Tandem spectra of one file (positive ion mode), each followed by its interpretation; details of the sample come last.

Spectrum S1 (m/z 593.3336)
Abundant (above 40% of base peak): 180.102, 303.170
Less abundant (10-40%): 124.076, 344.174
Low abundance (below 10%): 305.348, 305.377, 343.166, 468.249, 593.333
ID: [M+H]+ of C33H44N4O6, probably Urobilinogen, CCC1=C(C)C(Cc2[nH]c(Cc3[nH]c(CC4NC(=O)C(C)=C4CC)c(C)c3CCC(=O)O)c(CCC(=O)O)c2C)NC1=O. Class: Tetrapyrroles and derivatives. Retention time: 7.3 min.
Ranked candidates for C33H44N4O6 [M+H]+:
  70% Urobilinogen, CCC1=C(C)C(Cc2[nH]c(Cc3[nH]c(CC4NC(=O)C(C)=C4CC)c(C)c3CCC(=O)O)c(CCC(=O)O)c2C)NC1=O
  6% CCC1=C(C)C(Cc2[nH]c(Cc3[nH]c(CC4NC(=O)C(CC)=C4C)c(C)c3CCC(=O)O)c(CCC(=O)O)c2C)NC1=O
  24% other
Peaks:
  m/z 593.333 precursor
  m/z 468.249 C26H34N3O5+ (loss of C7H11NO)
  m/z 344.174 C19H24N2O4+•
  m/z 343.166 C19H23N2O4+
  m/z 303.170 C17H23N2O3+
  m/z 180.102 C10H14NO2+
  m/z 124.076 C7H10NO+

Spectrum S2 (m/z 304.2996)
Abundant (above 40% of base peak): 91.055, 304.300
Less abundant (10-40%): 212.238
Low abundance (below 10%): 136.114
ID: C21H38N+; most likely C21H38N as [M]+. No structure assigned. Class: Benzene and substituted derivatives. Retention time: 7.5 min.
Ranked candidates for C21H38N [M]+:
  30% Benzododecinium, CCCCCCCCCCCC[N+](C)(C)Cc1ccccc1
  5% benzyl-dodecan-2-yl-dimethylazanium, CCCCCCCCCCC(C)[N+](C)(C)Cc1ccccc1
  65% other
Peaks:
  m/z 304.300 precursor
  m/z 212.238 C14H30N+ (loss of C7H8)
  m/z 91.055 C7H7+

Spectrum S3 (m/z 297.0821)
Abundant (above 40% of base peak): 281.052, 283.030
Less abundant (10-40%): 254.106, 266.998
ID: Reads as metal adduct ion. Retention time: 7.9 min.

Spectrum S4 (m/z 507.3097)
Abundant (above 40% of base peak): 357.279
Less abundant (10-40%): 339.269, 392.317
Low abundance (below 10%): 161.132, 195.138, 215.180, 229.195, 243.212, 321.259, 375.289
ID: Formula candidates: C32H43O5+ (score 0.75, explains 93%). If C32H43O5+: fragments: 375.289 C24H39O3+, 357.279 C24H37O2+, 339.269 C24H35O+, 243.212 C18H27+, 215.180 C16H23+, 195.138 C12H19O2+. Retention time: 8.1 min.

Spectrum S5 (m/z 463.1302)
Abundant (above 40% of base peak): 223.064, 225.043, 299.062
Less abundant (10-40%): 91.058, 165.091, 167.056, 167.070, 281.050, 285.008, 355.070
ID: Not annotated. Retention time: 8.2 min.

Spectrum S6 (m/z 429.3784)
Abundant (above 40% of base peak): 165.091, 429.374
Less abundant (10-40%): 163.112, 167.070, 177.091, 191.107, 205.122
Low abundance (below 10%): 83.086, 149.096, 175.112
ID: Small ions: 149.096 C10H13O+, 83.086 C6H11+. Retention time: 8.9 min.

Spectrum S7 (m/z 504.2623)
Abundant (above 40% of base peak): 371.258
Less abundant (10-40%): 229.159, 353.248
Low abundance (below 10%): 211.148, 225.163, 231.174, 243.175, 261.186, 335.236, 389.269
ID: Ion formula C24H42NO8S+; adduct and structure open. Retention time: 8.9 min.

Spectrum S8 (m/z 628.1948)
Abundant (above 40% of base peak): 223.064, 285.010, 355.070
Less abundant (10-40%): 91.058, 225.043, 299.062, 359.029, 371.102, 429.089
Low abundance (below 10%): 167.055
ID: Reads as siloxane background ion. Retention time: 9.1 min.

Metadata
Organism: Mus musculus
MS platform: Q Exactive
Treatment: iron-deficient diet
Health: healthy
Material: feces
Time: day 68
Extract: methanol-water (4:1)
Method: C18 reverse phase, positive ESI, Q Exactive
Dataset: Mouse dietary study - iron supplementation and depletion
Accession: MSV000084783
